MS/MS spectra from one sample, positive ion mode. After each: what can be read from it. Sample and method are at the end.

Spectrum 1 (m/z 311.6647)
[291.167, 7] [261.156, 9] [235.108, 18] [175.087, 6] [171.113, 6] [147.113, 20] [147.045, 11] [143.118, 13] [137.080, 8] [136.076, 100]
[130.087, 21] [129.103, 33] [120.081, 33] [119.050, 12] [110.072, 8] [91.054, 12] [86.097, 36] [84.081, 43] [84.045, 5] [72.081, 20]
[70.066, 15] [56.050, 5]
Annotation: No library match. Formula: undetermined. Small ions: 110.072 C5H8N3+, 91.054 C7H7+, 86.097 C5H12N+, 84.081 C5H10N+, 84.045 C4H6NO+, 72.081 C4H10N+, 70.066 C4H8N+, 56.050 C3H6N+. Elutes at 81 s.

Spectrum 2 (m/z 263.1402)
[263.140, 6][C14H19N2O3+ (precursor)] [219.150, 3] [129.103, 2] [122.072, 6] [120.081, 100][C8H10N+] [118.087, 3] [104.053, 12] [86.097, 22][C5H12N+] [84.081, 4] [72.081, 7][C4H10N+]
[70.066, 34][C4H8N+] [56.050, 5][C3H6N+]
Annotation: Tentatively Prolylyphenylalanine, O=C(O)C(Cc1ccccc1)NC(=O)C1CCCN1 or a related isomer (C14H18N2O3, [M+H]+). Confidence 0.69. Elutes at 85 s.
Structure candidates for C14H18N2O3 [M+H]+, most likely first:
- 0.69 Prolylyphenylalanine, O=C(O)C(Cc1ccccc1)NC(=O)C1CCCN1
- 0.31 not listed

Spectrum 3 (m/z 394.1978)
[295.129, 4] [249.160, 6][C14H21N2O2+] [247.145, 12][C14H19N2O2+] [233.165, 3] [220.153, 7] [219.150, 44][C13H19N2O+] [148.061, 10][C5H10NO4+] [136.076, 17][C8H10NO+] [130.087, 4][C6H12NO2+] [130.051, 3]
[129.103, 12][C6H13N2O+] [121.085, 9] [120.081, 100][C8H10N+] [119.082, 4] [110.072, 8][C5H8N3+] [102.055, 3] [86.097, 30][C5H12N+] [84.081, 10][C5H10N+] [84.045, 5][C4H6NO+] [74.060, 8][C3H8NO+]
[72.081, 49][C4H10N+] [70.066, 10][C4H8N+]
Annotation: Tentatively Val-Phe-Glu, CC(C)C(N)C(=O)NC(Cc1ccccc1)C(=O)NC(CCC(=O)O)C(=O)O or a related isomer (C19H27N3O6, [M+H]+). Confidence 0.54. Elutes at 88 s.
Structure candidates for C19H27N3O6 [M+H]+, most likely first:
- 0.54 Val-Phe-Glu, CC(C)C(N)C(=O)NC(Cc1ccccc1)C(=O)NC(CCC(=O)O)C(=O)O
- 0.46 not listed

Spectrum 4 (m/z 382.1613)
[237.124, 16][C12H17N2O3+] [217.082, 78][C8H13N2O5+] [189.088, 100][C7H13N2O4+] [171.077, 57][C7H11N2O3+] [166.087, 61][C9H12NO2+] [154.050, 27][C7H8NO3+] [144.066, 17][C6H10NO3+] [136.076, 23][C8H10NO+] [130.087, 16][C6H12NO2+] [129.103, 15][C6H13N2O+]
[129.066, 26][C5H9N2O2+] [126.055, 32][C6H8NO2+] [120.081, 70][C8H10N+] [110.072, 20][C5H8N3+] [102.055, 14][C4H8NO2+] [86.097, 37][C5H12N+] [84.081, 26][C5H10N+] [84.045, 20][C4H6NO+] [74.060, 45][C3H8NO+] [72.081, 25][C4H10N+]
[70.066, 26][C4H8N+] [60.045, 22][C2H6NO+]
Annotation: Tentatively Asp-Thr-Phe, CC(O)C(NC(=O)C(N)CC(=O)O)C(=O)NC(Cc1ccccc1)C(=O)O or a related isomer (C17H23N3O7, [M+H]+). Confidence 0.52. Elutes at 89 s.
Structure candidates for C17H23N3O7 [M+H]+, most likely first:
- 0.13 Thr-Asp-Phe, CC(O)C(N)C(=O)NC(CC(=O)O)C(=O)NC(Cc1ccccc1)C(=O)O
- 0.05 Asp-Thr-Phe, CC(O)C(NC(=O)C(N)CC(=O)O)C(=O)NC(Cc1ccccc1)C(=O)O
- 0.82 not listed

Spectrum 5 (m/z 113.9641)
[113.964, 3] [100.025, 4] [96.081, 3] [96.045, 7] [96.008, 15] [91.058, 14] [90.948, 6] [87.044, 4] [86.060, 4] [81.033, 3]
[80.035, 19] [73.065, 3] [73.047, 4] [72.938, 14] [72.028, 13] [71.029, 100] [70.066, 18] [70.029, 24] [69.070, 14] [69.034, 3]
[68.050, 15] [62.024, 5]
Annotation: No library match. Formula: undetermined. Elutes at 92 s.

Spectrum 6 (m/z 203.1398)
[203.140, 3][C9H19N2O3+ (precursor)] [171.113, 3] [162.055, 2] [147.121, 4] [146.118, 58][C7H16NO2+ (loss of C2H3NO)] [144.139, 5][C8H18NO+ (loss of CHNO2)] [144.122, 4] [143.118, 53][C7H15N2O+ (loss of C2H4O2)] [139.076, 4] [138.056, 3]
[126.055, 4] [87.100, 5] [86.097, 100][C5H12N+] [84.045, 2]
Annotation: Tentatively methyl (2S)-2-[(2-aminoacetyl)amino]-4-methylpentanoate, COC(=O)C(CC(C)C)NC(=O)CN or a related isomer (C9H18N2O3, [M+H]+). Confidence 0.65. Elutes at 102 s.
Structure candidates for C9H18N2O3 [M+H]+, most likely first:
- 0.65 methyl (2S)-2-[(2-aminoacetyl)amino]-4-methylpentanoate, COC(=O)C(CC(C)C)NC(=O)CN
- 0.03 methyl (2S,3S)-2-[(2-aminoacetyl)amino]-3-methylpentanoate, CCC(C)C(NC(=O)CN)C(=O)OC
- 0.32 not listed

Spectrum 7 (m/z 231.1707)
[231.171, 4][C11H23N2O3+ (precursor)] [214.087, 13] [188.071, 11] [168.081, 7] [159.100, 5] [158.097, 38] [146.061, 5] [144.081, 4] [132.103, 21][C6H14NO2+ (loss of C5H9NO)] [130.066, 6]
[130.051, 3] [129.103, 3] [120.081, 6][C8H10N+] [114.067, 3] [100.076, 3] [86.097, 47][C5H12N+] [84.081, 6][C5H10N+] [74.060, 5][C3H8NO+] [74.024, 3] [73.085, 4]
[72.081, 100][C4H10N+] [55.055, 5][C4H7+]
Annotation: C11H23N2O3+; most likely C11H22N2O3 as [M+H]+. No structure assigned. Confidence 0.96. Elutes at 103 s.
Structure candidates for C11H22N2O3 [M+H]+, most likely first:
- 0.20 Valylleucine, CC(C)CC(NC(=O)C(N)C(C)C)C(=O)O
- 0.08 ValylIsoleucine, CCC(C)C(NC(=O)C(N)C(C)C)C(=O)O
- 0.05 2-(5-aminopentanoylamino)-4-methylpentanoic acid, CC(C)CC(NC(=O)CCCCN)C(=O)O
- 0.67 not listed

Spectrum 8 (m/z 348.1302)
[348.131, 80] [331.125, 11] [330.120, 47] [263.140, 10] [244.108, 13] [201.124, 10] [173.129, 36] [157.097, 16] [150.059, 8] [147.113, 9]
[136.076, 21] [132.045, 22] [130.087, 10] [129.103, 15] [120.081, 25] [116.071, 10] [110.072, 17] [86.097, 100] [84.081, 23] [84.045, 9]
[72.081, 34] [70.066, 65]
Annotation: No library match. Candidate ion formulas, none certain: C15H18N5O5+ (93% of fragment height). The first would be C15H17N5O5 as [M+H]+. Assuming C15H18N5O5+: fragment formulas: 330.120 C15H16N5O4+, 244.108 C13H14N3O2+, 157.097 C7H13N2O2+, 136.076 C8H10NO+, 132.045 C8H6NO+, 130.087 C6H12NO2+, 129.103 C6H13N2O+, 120.081 C8H10N+, 116.071 C5H10NO2+, 110.072 C5H8N3+, 86.097 C5H12N+, 84.081 C5H10N+, 84.045 C4H6NO+, 72.081 C4H10N+, 70.066 C4H8N+. Precursor loses H2O to 330.120. Elutes at 109 s.

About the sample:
Sample origin: Mus musculus
Mass spectrometer: Q Exactive
Material: feces
Study: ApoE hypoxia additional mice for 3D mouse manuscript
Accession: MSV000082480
